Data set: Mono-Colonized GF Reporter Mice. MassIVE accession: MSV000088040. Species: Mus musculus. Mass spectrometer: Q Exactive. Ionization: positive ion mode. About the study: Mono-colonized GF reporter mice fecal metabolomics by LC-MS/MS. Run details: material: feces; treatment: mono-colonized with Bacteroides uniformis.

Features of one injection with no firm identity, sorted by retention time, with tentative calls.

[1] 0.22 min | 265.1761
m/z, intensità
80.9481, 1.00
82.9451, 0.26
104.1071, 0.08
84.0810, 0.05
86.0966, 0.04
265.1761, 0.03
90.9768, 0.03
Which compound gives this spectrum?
The ion is C11H25N2O5+. A better scan would help confirm this. Some main peaks are unassigned, so the spectrum may be mixed.

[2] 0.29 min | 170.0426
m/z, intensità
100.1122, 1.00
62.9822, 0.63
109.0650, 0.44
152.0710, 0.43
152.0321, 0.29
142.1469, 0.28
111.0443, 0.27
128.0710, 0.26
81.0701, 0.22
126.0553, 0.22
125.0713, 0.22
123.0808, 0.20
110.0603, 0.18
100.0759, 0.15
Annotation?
Best ion formula, uncertain: C5H9NNaO4+. Some main peaks are unassigned, so the spectrum may be mixed.

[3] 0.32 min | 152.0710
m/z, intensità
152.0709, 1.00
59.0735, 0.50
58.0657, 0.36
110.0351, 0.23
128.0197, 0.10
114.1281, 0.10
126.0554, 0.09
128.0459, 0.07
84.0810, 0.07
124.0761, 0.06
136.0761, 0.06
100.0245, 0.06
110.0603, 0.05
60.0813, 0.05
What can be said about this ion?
Best ion formula, uncertain: C8H10NO2+.

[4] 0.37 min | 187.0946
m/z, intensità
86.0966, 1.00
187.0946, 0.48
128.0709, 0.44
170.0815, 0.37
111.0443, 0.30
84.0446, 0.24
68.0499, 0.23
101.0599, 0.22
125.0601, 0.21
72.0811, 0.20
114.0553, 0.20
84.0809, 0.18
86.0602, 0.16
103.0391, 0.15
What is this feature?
Low-mass fragments fit 128.0709 C6H10NO2+, 114.0553 C5H8NO2+, 111.0443 C6H7O2+, 84.0809 C5H10N+, 68.0499 C4H6N+. Often a marker: 84.0809 (lysine or pipecolate immonium); isomers are possible.

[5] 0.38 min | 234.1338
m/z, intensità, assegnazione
72.0811, 1.00, C4H10N+
187.1083, 0.74, 
70.0291, 0.38, C3H4NO+
118.0865, 0.37, C5H12NO2+
74.0240, 0.22, C2H4NO2+
188.1117, 0.21, 
141.1027, 0.14, 
141.0551, 0.14, C7H9O3+ loss of C3H11NO2
193.9305, 0.12, 
73.0844, 0.11, 
201.0765, 0.11, 
111.0443, 0.10, C6H7O2+
70.0655, 0.10, C4H8N+
86.0966, 0.10, C5H12N+
What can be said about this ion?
Ion C10H20NO5+, likely [M+H]+ of C10H19NO5; structure open. Likely class: Carboxylic acids and derivatives. Estimated probability 0.76.

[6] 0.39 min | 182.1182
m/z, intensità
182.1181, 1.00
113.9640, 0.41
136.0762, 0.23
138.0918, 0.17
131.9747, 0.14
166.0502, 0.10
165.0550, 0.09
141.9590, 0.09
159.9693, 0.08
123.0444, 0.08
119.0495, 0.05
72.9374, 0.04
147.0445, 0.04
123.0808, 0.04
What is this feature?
Best ion formula, uncertain: C10H16NO2+. This spectrum alone may not be enough to confirm it.

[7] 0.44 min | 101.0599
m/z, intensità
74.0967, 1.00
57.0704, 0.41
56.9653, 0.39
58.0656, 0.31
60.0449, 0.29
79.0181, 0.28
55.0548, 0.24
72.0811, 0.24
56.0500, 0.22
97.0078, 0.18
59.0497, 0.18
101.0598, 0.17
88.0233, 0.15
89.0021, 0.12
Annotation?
Ion C5H9O2+, likely [M+H]+ of C5H8O2; structure open.

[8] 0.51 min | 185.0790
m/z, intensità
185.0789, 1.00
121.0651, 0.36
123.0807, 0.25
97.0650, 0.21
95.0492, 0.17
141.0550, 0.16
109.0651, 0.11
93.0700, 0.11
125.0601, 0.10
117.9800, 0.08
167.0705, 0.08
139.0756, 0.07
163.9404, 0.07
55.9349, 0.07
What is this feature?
Low-mass fragments fit 141.0550 C7H9O3+, 95.0492 C6H7O+, 93.0700 C7H9+.

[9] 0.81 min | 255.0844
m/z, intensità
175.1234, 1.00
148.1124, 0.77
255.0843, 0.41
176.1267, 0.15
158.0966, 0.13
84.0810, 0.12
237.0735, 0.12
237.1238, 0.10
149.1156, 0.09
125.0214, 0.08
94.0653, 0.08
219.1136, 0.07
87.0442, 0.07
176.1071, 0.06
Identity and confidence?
Mass differences fit H2O to 237.0735. Low-mass fragments fit 94.0653 C6H8N+, 87.0442 C4H7O2+, 84.0810 C5H10N+.

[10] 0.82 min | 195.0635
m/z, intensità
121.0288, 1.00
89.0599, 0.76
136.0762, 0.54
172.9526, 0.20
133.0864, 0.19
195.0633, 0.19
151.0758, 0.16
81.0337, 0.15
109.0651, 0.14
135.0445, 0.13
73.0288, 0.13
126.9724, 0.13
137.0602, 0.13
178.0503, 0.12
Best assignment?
Low-mass fragments fit 109.0651 C7H9O+, 89.0599 C4H9O2+, 81.0337 C5H5O+, 73.0288 C3H5O2+. Often a marker: 89.0599 (polyethylene glycol unit); isomers are possible.

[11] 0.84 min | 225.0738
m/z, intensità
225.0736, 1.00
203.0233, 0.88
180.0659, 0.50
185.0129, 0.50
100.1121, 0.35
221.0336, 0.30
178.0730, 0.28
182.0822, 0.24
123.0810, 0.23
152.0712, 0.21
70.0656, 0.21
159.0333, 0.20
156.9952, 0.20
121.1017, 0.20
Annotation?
Low-mass fragments fit 152.0712 C8H10NO2+, 70.0656 C4H8N+. Often a marker: 70.0656 (proline immonium); isomers are possible.

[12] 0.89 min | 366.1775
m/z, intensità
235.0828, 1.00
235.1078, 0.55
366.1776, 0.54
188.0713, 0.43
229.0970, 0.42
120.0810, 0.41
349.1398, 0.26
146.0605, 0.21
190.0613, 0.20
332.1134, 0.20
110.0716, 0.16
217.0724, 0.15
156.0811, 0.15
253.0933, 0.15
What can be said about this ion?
Low-mass fragments fit 156.0811 C11H10N+, 120.0810 C8H10N+, 110.0716 C5H8N3+. Often a marker: 120.0810 (phenylalanine immonium), 110.0716 (histidine immonium); isomers are possible. Tentative formulas, best first: C16H24N5O5+ (score 0.14, explains 84%).

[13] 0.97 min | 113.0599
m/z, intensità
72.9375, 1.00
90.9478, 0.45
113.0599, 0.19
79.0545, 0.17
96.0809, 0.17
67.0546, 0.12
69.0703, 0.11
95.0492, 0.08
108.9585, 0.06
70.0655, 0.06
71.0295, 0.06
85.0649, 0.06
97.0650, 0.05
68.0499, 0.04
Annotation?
Best ion formula, uncertain: C6H9O2+. A better scan would help confirm this. Some main peaks are unassigned, so the spectrum may be mixed.

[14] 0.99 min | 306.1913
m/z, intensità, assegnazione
202.0982, 1.00, 
101.0599, 0.53, C5H9O2+
97.0650, 0.33, C6H9O+
150.0665, 0.31, 
84.0810, 0.31, 
109.0651, 0.28, C7H9O+
169.0864, 0.25, 
115.0756, 0.25, C6H11O2+
220.1081, 0.23, 
265.1302, 0.22, 
113.0599, 0.22, C6H9O2+
86.0966, 0.22, 
123.0808, 0.19, 
70.0655, 0.18, 
What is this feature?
Best ion formula, uncertain: C14H28NO6+. Estimated probability 0.56.

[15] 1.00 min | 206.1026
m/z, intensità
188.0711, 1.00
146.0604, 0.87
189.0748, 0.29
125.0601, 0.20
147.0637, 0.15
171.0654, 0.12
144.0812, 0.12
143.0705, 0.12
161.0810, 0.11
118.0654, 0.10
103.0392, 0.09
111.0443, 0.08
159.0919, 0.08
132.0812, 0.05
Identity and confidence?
Best ion formula, uncertain: C8H16NO5+. A better scan would help confirm this. Some main peaks are unassigned, so the spectrum may be mixed.

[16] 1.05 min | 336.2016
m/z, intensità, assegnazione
115.0757, 1.00, C6H11O2+
97.0649, 0.25, C6H9O+
84.0810, 0.16, C5H10N+
97.1014, 0.13, C7H13+
72.0812, 0.11, C4H10N+
73.0652, 0.09, C4H9O+
155.1069, 0.09, C9H15O2+
120.0809, 0.09, C8H10N+
101.0599, 0.08, C5H9O2+
124.0875, 0.08, 
116.0709, 0.07, C5H10NO2+
60.0562, 0.07, 
86.0966, 0.07, C5H12N+
183.1024, 0.07, C10H15O3+
Annotation?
Best ion formula, uncertain: C15H30NO7+. Estimated probability 0.57.

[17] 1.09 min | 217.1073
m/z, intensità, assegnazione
123.0808, 1.00, 
183.1021, 0.72, 
141.0551, 0.46, C7H9O3+ loss of C3H8O2
155.0706, 0.39, C8H11O3+ loss of C2H6O2
95.0857, 0.33, C7H11+
97.0650, 0.31, C6H9O+
201.0765, 0.29, C9H13O5+ loss of CH4
139.0759, 0.24, C8H11O2+ loss of C2H6O3
111.0806, 0.22, C7H11O+
153.0912, 0.17, C9H13O2+ loss of CH2O2 + H2O
99.0443, 0.16, C5H7O2+
137.0966, 0.15, 
119.0858, 0.15, C9H11+ loss of CH6O5
95.0493, 0.13, C6H7O+
What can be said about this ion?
Ion C10H17O5+, likely [M+H]+ of C10H16O5; structure open. Estimated probability 0.85.

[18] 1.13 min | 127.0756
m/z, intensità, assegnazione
81.0701, 1.00, C6H9+ loss of CH2O2
109.0650, 0.85, C7H9O+ loss of H2O
127.0757, 0.46, precursor
100.0245, 0.20, 
105.0035, 0.18, 
79.0545, 0.17, C6H7+ loss of CH4O2
109.0287, 0.15, 
108.0446, 0.15, 
100.0758, 0.14, 
82.0653, 0.14, 
84.9599, 0.13, 
83.0493, 0.11, C5H7O+ loss of C2H4O
111.0443, 0.11, C6H7O2+ loss of CH4
84.0446, 0.09, 
Which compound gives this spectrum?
Ion C7H11O2+, likely [M+H]+ of C7H10O2; structure open. Estimated probability 0.86.

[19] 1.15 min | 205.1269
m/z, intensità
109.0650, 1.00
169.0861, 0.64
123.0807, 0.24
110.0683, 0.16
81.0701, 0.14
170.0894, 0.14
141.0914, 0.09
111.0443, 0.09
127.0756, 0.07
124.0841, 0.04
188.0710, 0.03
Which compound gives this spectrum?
Ion C9H18NO4+, likely [M+NH4]+ of C9H14O4; structure open. The selected precursor is its M+1 isotope peak. Estimated probability 0.91.

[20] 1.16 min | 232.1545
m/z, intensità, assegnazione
72.0811, 1.00, 
199.0972, 0.70, 
109.0650, 0.49, C7H9O+
139.0758, 0.49, C8H11O2+ loss of C3H11NO2
97.0649, 0.44, C6H9O+
74.0968, 0.32, 
111.0807, 0.29, C7H11O+
169.0863, 0.24, C9H13O3+ loss of C2H9NO
197.0815, 0.20, 
181.0862, 0.19, 
123.0806, 0.17, 
153.0916, 0.17, C9H13O2+ loss of C2H9NO2
151.0758, 0.16, C9H11O2+ loss of C2H11NO2
127.0759, 0.15, C7H11O2+
What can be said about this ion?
Best ion formula, uncertain: C11H22NO4+. Estimated probability 0.64.

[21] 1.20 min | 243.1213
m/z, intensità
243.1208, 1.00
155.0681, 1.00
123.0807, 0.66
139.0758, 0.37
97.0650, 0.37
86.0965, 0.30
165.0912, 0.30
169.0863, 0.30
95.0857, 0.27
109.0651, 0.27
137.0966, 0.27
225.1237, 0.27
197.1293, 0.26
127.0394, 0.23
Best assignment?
Low-mass fragments fit 127.0394 C6H7O3+, 109.0651 C7H9O+, 97.0650 C6H9O+, 95.0857 C7H11+, 86.0965 C5H12N+. Often a marker: 86.0965 (leucine or isoleucine immonium); isomers are possible.

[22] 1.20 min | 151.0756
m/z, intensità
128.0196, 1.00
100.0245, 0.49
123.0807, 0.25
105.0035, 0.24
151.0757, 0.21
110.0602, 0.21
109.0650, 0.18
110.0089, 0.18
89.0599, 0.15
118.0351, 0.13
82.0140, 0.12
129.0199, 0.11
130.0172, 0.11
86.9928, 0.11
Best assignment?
The ion is C9H11O2+. Some main peaks are unassigned, so the spectrum may be mixed.

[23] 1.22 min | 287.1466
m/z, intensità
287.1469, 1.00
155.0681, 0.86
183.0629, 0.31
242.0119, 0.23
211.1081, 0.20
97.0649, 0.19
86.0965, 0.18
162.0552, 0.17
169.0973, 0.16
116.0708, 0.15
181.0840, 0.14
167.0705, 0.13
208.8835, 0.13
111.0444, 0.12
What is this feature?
Low-mass fragments fit 116.0708 C5H10NO2+, 97.0649 C6H9O+, 86.0965 C5H12N+. Often a marker: 86.0965 (leucine or isoleucine immonium); isomers are possible.

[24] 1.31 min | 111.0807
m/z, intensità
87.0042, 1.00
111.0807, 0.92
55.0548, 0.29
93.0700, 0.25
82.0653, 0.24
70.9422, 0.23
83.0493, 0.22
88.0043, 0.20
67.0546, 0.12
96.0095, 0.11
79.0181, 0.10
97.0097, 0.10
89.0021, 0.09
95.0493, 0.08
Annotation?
Best ion formula, uncertain: C7H11O+.

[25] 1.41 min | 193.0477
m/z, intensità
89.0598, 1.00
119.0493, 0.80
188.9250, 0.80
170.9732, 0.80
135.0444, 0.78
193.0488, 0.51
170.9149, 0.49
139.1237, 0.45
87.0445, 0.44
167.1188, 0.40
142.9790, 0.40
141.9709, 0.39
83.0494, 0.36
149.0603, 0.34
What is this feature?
The ion is C8H10NaO4+. This ion alone may not settle the call.

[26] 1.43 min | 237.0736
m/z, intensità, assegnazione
237.0737, 1.00, precursor
95.0856, 0.65, C7H11+
155.1069, 0.49, 
165.0911, 0.43, 
183.1021, 0.40, 
137.0965, 0.39, 
111.0807, 0.38, C7H11O+
83.0856, 0.32, C6H11+
89.0599, 0.30, C4H9O2+
125.0604, 0.26, C7H9O2+
213.9233, 0.25, 
201.1131, 0.23, 
123.0809, 0.23, 
97.0651, 0.21, C6H9O+
What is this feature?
Best ion formula, uncertain: C10H14NaO5+. Estimated probability 0.56.

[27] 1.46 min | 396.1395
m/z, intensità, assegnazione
120.0811, 1.00, C8H10N+
166.0868, 0.27, C9H12NO2+
231.0616, 0.25, C8H11N2O6+
185.0563, 0.21, C7H9N2O4+
88.0395, 0.21, C3H6NO2+
158.0452, 0.21, C6H8NO4+
249.1235, 0.17, C13H17N2O3+
84.0810, 0.12, C5H10N+
70.0292, 0.10, C3H4NO+
203.0667, 0.07, C7H11N2O5+
70.0656, 0.07, C4H8N+
130.0503, 0.07, C5H8NO3+
349.0156, 0.06, 
102.0552, 0.06, C4H8NO2+
What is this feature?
[M+H]+ of C17H21N3O8; a weak lead is Asp-Asp-Phe, NC(CC(=O)O)C(=O)NC(CC(=O)O)C(=O)NC(Cc1ccccc1)C(=O)O or something close to it. Estimated probability 0.51.
Ranked candidates for C17H21N3O8 [M+H]+: NC(CC(=O)NC(CC(=O)O)C(=O)NC(Cc1ccccc1)C(=O)O)C(=O)O 0.20; Asp-Asp-Phe, NC(CC(=O)O)C(=O)NC(CC(=O)O)C(=O)NC(Cc1ccccc1)C(=O)O 0.16; not listed 0.64

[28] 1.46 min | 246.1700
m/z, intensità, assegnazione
169.0862, 1.00, C9H13O3+ loss of C3H11NO
109.0651, 0.56, C7H9O+
202.0869, 0.46, 
123.0807, 0.38, 
103.0392, 0.27, C4H7O3+
224.9274, 0.24, 
127.0756, 0.20, C7H11O2+
183.1022, 0.18, C10H15O3+ loss of C2H9NO
211.0974, 0.16, 
119.0862, 0.15, C9H11+
165.0916, 0.15, C10H13O2+ loss of C2H11NO2
153.0918, 0.14, C9H13O2+ loss of C3H11NO2
81.0703, 0.14, C6H9+
97.0652, 0.13, C6H9O+
Annotation?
Best ion formula, uncertain: C12H24NO4+. Estimated probability 0.81.

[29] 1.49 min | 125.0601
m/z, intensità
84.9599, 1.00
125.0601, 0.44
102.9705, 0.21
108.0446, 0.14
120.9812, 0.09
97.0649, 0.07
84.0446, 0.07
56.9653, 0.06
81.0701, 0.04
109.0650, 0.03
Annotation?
The ion is C7H9O2+. May be an in-source fragment. Some main peaks are unassigned, so the spectrum may be mixed.
